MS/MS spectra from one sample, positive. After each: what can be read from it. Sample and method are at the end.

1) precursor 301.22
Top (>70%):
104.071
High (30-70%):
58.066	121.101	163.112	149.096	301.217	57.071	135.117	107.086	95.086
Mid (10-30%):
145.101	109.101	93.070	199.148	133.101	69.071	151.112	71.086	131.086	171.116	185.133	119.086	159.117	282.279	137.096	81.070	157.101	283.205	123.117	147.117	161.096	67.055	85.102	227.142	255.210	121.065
Fragments with one fitting formula: 123.117 C9H15+, 109.101 C8H13+, 104.071 C4H10NO2+, 95.086 C7H11+, 93.070 C7H9+, 85.102 C6H13+, 81.070 C6H9+, 71.086 C5H11+, 69.071 C5H9+, 67.055 C5H7+, 58.066 C3H8N+, 57.071 C4H9+. Observed at 317 s.

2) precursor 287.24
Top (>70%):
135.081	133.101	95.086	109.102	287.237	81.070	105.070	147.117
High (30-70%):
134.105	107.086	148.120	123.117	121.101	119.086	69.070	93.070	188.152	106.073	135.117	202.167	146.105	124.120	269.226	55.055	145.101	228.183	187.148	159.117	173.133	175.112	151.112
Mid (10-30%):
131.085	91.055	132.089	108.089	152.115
Fragments with one fitting formula: 81.070 C6H9+, 69.070 C5H9+, 55.055 C4H7+. Observed at 322 s.

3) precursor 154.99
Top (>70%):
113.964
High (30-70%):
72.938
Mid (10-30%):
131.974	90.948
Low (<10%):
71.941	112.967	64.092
Reads as inorganic or metal-containing ion. Observed at 320 s.

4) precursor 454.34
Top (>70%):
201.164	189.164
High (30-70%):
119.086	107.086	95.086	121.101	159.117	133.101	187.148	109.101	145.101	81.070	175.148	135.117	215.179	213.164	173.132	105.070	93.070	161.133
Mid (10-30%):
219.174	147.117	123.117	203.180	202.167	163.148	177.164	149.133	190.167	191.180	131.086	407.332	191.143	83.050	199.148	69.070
The ion is C30H45O3+. Class: Prenol lipids. The selected precursor is its M+1 isotope peak. Observed at 320 s.

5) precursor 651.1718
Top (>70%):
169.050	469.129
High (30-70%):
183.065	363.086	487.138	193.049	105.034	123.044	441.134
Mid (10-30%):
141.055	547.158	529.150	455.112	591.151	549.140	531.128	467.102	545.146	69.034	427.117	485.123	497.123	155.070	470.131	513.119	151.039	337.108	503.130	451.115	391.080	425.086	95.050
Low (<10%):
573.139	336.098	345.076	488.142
Fragments with one fitting formula: 155.070 C8H11O3+, 141.055 C7H9O3+, 123.044 C7H7O2+, 95.050 C6H7O+, 69.034 C4H5O+. Observed at 325 s.

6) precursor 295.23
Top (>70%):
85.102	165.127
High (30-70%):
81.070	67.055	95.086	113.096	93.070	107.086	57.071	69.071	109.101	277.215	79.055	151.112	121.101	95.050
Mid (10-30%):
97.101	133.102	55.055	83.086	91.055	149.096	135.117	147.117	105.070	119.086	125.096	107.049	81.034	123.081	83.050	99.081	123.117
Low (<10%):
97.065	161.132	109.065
Fragments with one fitting formula: 95.086 C7H11+, 95.050 C6H7O+, 93.070 C7H9+, 91.055 C7H7+, 85.102 C6H13+, 83.086 C6H11+, 83.050 C5H7O+, 81.070 C6H9+, 81.034 C5H5O+, 79.055 C6H7+, 69.071 C5H9+, 67.055 C5H7+, 57.071 C4H9+, 55.055 C4H7+. Observed at 318 s.

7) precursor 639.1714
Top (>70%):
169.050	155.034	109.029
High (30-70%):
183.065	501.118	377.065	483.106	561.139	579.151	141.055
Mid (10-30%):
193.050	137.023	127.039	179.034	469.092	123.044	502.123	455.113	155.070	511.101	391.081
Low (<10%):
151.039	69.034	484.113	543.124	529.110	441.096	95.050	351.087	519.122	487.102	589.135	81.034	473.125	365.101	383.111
Fragments with one fitting formula: 127.039 C6H7O3+, 123.044 C7H7O2+, 109.029 C6H5O2+, 95.050 C6H7O+, 81.034 C5H5O+, 69.034 C4H5O+. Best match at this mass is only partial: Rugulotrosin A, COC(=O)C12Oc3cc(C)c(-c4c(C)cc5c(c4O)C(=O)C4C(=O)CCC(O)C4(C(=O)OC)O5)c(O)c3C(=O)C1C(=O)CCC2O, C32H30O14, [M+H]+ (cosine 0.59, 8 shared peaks). Observed at 315 s.

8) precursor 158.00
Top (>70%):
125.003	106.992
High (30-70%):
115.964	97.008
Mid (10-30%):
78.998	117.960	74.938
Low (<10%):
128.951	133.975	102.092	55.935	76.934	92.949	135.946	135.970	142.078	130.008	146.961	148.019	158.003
Reads as inorganic or metal-containing ion. This scan alone may not settle the call. Observed at 323 s.

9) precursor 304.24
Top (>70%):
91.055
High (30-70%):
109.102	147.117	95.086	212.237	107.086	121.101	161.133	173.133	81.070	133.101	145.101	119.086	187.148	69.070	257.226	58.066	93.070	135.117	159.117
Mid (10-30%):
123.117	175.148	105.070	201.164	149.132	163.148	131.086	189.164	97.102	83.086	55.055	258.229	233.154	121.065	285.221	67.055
Fragments with one fitting formula: 173.133 C13H17+, 163.148 C12H19+, 161.133 C12H17+, 159.117 C12H15+, 149.132 C11H17+, 147.117 C11H15+, 145.101 C11H13+, 131.086 C10H11+, 123.117 C9H15+, 121.065 C8H9O+, 119.086 C9H11+, 109.102 C8H13+, 107.086 C8H11+, 105.070 C8H9+, 97.102 C7H13+, 95.086 C7H11+, 93.070 C7H9+, 91.055 C7H7+, 83.086 C6H11+, 81.070 C6H9+, 69.070 C5H9+, 67.055 C5H7+, 58.066 C3H8N+, 55.055 C4H7+. Observed at 319 s.

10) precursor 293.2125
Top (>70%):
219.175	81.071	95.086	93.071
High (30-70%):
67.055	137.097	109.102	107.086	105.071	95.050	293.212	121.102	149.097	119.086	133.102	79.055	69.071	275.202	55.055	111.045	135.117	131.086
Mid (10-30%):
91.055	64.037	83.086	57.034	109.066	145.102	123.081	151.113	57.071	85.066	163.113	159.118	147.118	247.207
Fragments with one fitting formula: 163.113 C11H15O+, 151.113 C10H15O+, 149.097 C10H13O+, 147.118 C11H15+, 145.102 C11H13+, 137.097 C9H13O+, 131.086 C10H11+, 123.081 C8H11O+, 119.086 C9H11+, 111.045 C6H7O2+, 109.102 C8H13+, 109.066 C7H9O+, 107.086 C8H11+, 105.071 C8H9+, 95.086 C7H11+, 93.071 C7H9+, 83.086 C6H11+, 79.055 C6H7+. Observed at 327 s.

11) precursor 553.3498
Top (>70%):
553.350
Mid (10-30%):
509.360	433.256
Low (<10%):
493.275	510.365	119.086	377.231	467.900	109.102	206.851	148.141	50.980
Fragments with one fitting formula: 119.086 C9H11+, 109.102 C8H13+. Observed at 321 s.

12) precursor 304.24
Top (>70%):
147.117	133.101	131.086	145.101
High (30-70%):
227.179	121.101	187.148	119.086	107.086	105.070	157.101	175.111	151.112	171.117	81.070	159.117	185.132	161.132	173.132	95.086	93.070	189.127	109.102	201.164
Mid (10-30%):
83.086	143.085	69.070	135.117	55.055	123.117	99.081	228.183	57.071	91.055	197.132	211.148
Fragments with one fitting formula: 173.132 C13H17+, 171.117 C13H15+, 161.132 C12H17+, 159.117 C12H15+, 157.101 C12H13+, 147.117 C11H15+, 145.101 C11H13+, 143.085 C11H11+, 131.086 C10H11+, 123.117 C9H15+, 119.086 C9H11+, 109.102 C8H13+, 107.086 C8H11+, 105.070 C8H9+, 99.081 C6H11O+, 95.086 C7H11+, 93.070 C7H9+, 91.055 C7H7+, 83.086 C6H11+, 81.070 C6H9+, 69.070 C5H9+, 57.071 C4H9+, 55.055 C4H7+. Observed at 322 s.

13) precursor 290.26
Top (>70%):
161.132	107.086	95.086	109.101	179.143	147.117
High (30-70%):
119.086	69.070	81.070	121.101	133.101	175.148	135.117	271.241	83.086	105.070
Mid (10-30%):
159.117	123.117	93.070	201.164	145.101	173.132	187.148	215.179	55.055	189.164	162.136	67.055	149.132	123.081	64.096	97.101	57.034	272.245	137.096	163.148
Fragments with one fitting formula: 173.132 C13H17+, 163.148 C12H19+, 161.132 C12H17+, 159.117 C12H15+, 149.132 C11H17+, 147.117 C11H15+, 145.101 C11H13+, 123.117 C9H15+, 119.086 C9H11+, 109.101 C8H13+, 107.086 C8H11+, 105.070 C8H9+, 97.101 C7H13+, 95.086 C7H11+, 93.070 C7H9+, 83.086 C6H11+, 81.070 C6H9+, 69.070 C5H9+, 67.055 C5H7+, 57.034 C3H5O+, 55.055 C4H7+. Observed at 317 s.

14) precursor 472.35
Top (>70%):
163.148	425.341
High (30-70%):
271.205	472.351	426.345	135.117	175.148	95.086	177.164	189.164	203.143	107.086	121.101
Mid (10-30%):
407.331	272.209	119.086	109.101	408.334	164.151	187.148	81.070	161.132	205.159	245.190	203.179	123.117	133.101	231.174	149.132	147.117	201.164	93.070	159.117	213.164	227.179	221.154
C30H47O4+; most likely C30H46O4 as [M+H]+. No structure assigned. The selected precursor is its M+1 isotope peak. Observed at 322 s.

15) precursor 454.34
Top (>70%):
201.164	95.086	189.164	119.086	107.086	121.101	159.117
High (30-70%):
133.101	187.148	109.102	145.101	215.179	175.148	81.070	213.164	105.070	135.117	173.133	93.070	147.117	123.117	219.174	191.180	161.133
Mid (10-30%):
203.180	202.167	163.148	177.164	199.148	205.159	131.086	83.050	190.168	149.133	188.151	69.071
C30H45O3+; most likely C30H44O3 as [M+H]+. No structure assigned. The selected precursor is its M+1 isotope peak. Observed at 324 s.

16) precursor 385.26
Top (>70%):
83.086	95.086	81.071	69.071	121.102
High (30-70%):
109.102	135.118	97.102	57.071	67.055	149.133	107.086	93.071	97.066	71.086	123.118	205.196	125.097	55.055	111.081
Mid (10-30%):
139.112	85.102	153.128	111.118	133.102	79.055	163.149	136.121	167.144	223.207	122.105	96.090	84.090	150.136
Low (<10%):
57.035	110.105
Fragments with one fitting formula: 167.144 C11H19O+, 163.149 C12H19+, 153.128 C10H17O+, 149.133 C11H17+, 139.112 C9H15O+, 125.097 C8H13O+, 123.118 C9H15+, 111.118 C8H15+, 111.081 C7H11O+, 109.102 C8H13+, 107.086 C8H11+, 97.102 C7H13+, 97.066 C6H9O+, 95.086 C7H11+, 93.071 C7H9+, 85.102 C6H13+. Observed at 327 s.

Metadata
Organism: Euphorbiaceae
Mass spectrometer: Q-Exactive Plus
Preparation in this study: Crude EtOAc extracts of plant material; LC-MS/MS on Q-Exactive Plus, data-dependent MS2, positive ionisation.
Sample: material: plant crude extract; extract: ethyl acetate; setting: New Caledonia; method: Q-Exactive Plus, ddMS2, positive mode
Title: New Caledonian Euphorbiaceae part2
